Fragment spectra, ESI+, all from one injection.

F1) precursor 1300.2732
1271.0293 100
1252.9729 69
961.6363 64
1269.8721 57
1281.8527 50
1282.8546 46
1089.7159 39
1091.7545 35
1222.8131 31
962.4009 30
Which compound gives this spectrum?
Best ion formula, uncertain: C84H167N2O6+. Another ion of the same compound would help confirm this. Some main peaks are unassigned, so the spectrum may be mixed. Eluted at 60.9 min.

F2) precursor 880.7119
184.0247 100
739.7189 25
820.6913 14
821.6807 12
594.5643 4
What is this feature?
Best ion formula, uncertain: C52H99NO7P+. This scan alone may not settle the call. Eluted at 60.9 min.

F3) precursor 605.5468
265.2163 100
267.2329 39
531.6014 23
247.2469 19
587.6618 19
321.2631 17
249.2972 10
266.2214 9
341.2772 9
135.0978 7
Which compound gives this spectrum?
Best ion formula, uncertain: C39H73O4+. Eluted at 61.1 min.

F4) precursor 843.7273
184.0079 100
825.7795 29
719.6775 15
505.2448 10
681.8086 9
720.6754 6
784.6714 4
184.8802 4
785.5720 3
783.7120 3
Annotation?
Best ion formula, uncertain: C49H100N2O6P+. This scan alone may not settle the call. Eluted at 61.1 min.

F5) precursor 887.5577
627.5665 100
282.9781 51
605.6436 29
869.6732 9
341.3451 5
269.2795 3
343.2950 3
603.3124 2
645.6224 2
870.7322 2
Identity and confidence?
Ion C45H85NaO13P+, likely [M+Na]+ of C45H85O13P; structure open. Likely class: Glycerophospholipids. This scan alone may not settle the call. Confidence 0.93. Eluted at 61.2 min.

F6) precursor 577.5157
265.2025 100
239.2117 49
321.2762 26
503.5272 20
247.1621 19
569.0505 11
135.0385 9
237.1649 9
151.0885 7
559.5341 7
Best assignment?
The ion is C37H69O4+. This scan alone may not settle the call. Eluted at 61.3 min.

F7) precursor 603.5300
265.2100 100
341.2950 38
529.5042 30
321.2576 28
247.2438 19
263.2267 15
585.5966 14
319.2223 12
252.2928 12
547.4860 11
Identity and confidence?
The ion is C39H71O4+. This scan alone may not settle the call. Eluted at 61.4 min.

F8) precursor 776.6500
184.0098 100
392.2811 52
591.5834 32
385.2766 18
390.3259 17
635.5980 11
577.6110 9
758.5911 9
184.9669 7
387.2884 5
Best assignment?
The ion is C44H91NO7P+. This scan alone may not settle the call. Eluted at 61.5 min.

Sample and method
Organism or sample type: Homo sapiens
MS platform: LTQ Orbitrap Velos
Preparation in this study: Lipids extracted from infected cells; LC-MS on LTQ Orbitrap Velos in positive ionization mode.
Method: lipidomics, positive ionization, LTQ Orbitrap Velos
Time: 72 h post-infection
Treatment: icSARS-CoV infection
Dose: MOI 5
Material: cells
Strain: 2B4
Title: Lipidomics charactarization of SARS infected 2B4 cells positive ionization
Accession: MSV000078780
